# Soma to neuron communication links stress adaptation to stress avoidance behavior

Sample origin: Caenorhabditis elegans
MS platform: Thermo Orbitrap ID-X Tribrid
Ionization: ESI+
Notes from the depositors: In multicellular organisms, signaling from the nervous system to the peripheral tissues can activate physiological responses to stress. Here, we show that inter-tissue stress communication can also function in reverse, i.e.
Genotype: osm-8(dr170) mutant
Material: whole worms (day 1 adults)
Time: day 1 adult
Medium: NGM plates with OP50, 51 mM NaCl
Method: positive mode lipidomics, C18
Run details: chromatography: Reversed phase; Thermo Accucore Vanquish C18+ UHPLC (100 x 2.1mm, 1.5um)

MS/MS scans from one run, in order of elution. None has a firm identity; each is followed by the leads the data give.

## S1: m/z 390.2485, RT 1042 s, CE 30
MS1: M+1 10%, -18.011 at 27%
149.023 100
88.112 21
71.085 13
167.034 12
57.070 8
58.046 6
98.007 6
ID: Small ions: 88.112 C5H14N+, 71.085 C5H11+, 57.070 C4H9+.

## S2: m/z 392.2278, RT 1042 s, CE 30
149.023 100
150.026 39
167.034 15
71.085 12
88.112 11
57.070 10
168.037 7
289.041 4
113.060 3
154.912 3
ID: Ion formula probably C18H34NO8+. This ion alone may not settle the call. Confidence 0.76. The spectrum may be mixed.
Peaks:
- 167.034 C8H7O4+
- 149.023 C8H5O3+
- 88.112 C5H14N+
- 71.085 C5H11+
- 57.070 C4H9+

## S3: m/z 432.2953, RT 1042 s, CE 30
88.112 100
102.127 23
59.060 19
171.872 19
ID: Ion formula probably C22H42NO7+. A better scan would help confirm this. Confidence 0.71. The spectrum may be mixed.
Peaks:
- 102.127 C6H16N+
- 88.112 C5H14N+

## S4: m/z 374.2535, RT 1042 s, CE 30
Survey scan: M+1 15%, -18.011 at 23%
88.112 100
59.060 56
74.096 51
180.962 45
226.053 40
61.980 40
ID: Ion formula probably C19H36NO6+. A better scan would help confirm this. Much of the strong signal is not assigned to this ion.

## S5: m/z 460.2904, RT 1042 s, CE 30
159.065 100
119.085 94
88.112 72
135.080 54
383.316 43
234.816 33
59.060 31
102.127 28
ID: Ion formula probably C23H42NO8+. This spectrum alone may not be enough to confirm it. Confidence 0.69. The spectrum may be mixed.
Peaks:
- 159.065 C7H11O4+
- 135.080 C9H11O+
- 119.085 C9H11+

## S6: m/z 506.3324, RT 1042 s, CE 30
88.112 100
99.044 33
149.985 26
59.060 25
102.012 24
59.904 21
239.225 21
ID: Small ions: 99.044 C5H7O2+, 88.112 C5H14N+, 59.060 C2H7N2+. The spectrum may be mixed.

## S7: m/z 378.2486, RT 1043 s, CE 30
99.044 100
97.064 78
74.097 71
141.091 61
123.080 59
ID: Ion formula probably C18H36NO7+. Confidence 0.64. The spectrum may be mixed.
Peaks:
- 141.091 C8H13O2+
- 123.080 C8H11O+
- 99.044 C5H7O2+
- 97.064 C6H9O+
- 74.097 C4H12N+

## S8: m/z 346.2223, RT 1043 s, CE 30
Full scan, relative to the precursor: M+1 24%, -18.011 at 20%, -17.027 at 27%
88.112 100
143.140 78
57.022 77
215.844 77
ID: Ion formula probably C17H32NO6+. A better scan would help confirm this.
